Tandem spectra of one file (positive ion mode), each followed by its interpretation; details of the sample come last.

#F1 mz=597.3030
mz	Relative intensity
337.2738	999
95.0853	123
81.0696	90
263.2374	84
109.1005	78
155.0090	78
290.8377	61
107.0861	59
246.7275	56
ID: Ion formula C27H50O12P+; adduct and structure open. tR 698 s.

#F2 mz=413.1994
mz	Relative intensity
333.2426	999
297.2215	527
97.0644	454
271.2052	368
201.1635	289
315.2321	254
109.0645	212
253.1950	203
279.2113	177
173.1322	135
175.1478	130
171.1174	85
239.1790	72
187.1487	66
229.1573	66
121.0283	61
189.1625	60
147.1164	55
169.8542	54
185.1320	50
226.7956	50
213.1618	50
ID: Ion C21H33O6S+, likely [M+H]+ of C21H32O6S; structure open. tR 698 s.

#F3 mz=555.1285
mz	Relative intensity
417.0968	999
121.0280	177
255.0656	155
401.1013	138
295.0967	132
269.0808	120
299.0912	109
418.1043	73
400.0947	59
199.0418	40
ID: [M+H]+ of C31H22O10; a weak lead is COc1cc(O)c2c(c1)OC(c1ccc(O)c(-c3c(O)cc(O)c4c(=O)cc(-c5ccc(O)cc5)oc34)c1)CC2=O or something close to it. tR 701 s.
Fragment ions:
- 417.0968: C24H17O7+
- 401.1013: C24H17O6+
- 299.0912: C17H15O5+
- 269.0808: C16H13O4+
- 121.0280: C7H5O2+

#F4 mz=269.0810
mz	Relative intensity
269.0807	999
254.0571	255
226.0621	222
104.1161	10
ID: Ion C16H13O4+, likely [M+H]+ of C16H12O4; structure open. tR 707 s.
Candidates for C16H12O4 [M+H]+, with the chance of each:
- Tectochrysin, COc1cc(O)c2c(=O)cc(-c3ccccc3)oc2c1 27%
- not listed 73%
Fragment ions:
- 269.0807: C16H13O4+ (precursor)
- 254.0571: C15H10O4+•
- 226.0621: C14H10O3+•

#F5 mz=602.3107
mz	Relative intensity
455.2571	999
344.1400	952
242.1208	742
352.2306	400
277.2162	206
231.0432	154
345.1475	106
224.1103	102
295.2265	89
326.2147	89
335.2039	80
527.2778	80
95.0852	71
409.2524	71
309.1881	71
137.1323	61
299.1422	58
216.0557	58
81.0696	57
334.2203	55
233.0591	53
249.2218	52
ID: Tentative composition C28H48N3O9S+. This spectrum alone may not be enough to confirm it. tR 709 s.
Fragment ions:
- 527.2778: C26H43N2O7S+ loss of C2H5NO2
- 455.2571: C23H39N2O5S+
- 409.2524: C18H37N2O8+
- 345.1475: C15H25N2O5S+
- 344.1400: C15H24N2O5S+•
- 326.2147: C18H32NO2S+
- 309.1881: C18H29O2S+
- 295.2265: C18H31O3+
- 277.2162: C18H29O2+
- 242.1208: C12H20NO2S+
- 224.1103: C12H18NOS+
- 137.1323: C10H17+
- 95.0852: C7H11+
- 81.0696: C6H9+

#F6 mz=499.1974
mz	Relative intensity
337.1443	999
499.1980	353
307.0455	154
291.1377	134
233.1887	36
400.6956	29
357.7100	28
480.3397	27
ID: Ranked ion formulas (unconfirmed): C28H27N4O5+ (79% of fragment height). Mass differences fit C6H10O5 to 337.1443. tR 712 s.

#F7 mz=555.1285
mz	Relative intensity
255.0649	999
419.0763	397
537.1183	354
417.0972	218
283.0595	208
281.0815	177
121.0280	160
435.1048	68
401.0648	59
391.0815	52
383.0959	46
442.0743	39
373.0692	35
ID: Tentative composition C31H23O10+. tR 712 s.
Fragment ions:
- 401.0648: C23H13O7+
- 283.0595: C16H11O5+
- 255.0649: C15H11O4+
- 121.0280: C7H5O2+

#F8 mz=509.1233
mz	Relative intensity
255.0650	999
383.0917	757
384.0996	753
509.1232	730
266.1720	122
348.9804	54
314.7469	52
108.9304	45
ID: Tentative composition C30H21O8+. Another ion of the same compound would help confirm this. tR 713 s.

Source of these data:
Organism: Sorghum bicolor
Acquired on: Orbitrap Fusion
Method: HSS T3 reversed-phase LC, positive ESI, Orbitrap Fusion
Strain: accession PI56
Material: root
Project: Sorghum Root Metabolomics
